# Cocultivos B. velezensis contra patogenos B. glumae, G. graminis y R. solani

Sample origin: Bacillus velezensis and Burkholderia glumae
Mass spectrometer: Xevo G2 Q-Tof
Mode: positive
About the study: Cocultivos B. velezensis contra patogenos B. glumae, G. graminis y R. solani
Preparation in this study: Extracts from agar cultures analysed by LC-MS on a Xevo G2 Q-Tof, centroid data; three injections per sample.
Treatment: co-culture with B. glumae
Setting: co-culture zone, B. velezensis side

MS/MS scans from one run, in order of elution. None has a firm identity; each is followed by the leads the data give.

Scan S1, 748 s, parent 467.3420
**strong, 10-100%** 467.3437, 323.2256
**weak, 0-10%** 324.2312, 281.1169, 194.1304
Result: Formula candidates: C28H43N4O2+ (44% of fragment height).

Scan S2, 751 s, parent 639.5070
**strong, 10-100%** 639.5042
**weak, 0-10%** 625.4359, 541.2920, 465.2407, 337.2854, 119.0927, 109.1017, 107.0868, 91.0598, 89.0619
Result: Low-mass fragments fit 109.1017 C8H13+, 107.0868 C8H11+.

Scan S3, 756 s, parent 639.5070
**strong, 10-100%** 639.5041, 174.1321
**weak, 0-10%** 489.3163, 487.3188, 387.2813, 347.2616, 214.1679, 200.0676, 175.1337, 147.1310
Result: Not annotated.

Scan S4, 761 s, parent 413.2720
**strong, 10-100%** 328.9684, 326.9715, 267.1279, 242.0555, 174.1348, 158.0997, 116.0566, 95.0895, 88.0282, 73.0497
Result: Best ion formula, uncertain: C26H37O4+. This spectrum alone may not be enough to confirm it. Some main peaks are unassigned, so the spectrum may be mixed.

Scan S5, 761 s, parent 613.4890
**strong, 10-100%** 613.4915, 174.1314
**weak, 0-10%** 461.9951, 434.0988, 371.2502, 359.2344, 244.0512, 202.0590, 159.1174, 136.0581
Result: Low-mass fragments fit 159.1174 C12H15+.

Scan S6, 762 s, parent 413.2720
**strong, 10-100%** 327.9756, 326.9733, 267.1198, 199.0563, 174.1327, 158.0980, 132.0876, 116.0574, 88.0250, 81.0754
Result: Low-mass fragments fit 158.0980 C11H12N+.

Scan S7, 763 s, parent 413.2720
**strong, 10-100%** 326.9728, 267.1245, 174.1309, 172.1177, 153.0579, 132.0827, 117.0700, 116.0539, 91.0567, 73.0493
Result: Low-mass fragments fit 117.0700 C9H9+.

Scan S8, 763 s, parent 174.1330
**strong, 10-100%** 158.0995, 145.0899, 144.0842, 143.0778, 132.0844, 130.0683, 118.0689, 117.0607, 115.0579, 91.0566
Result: Losses from the precursor: C4H8 to 118.0689, C3H9N to 115.0579.
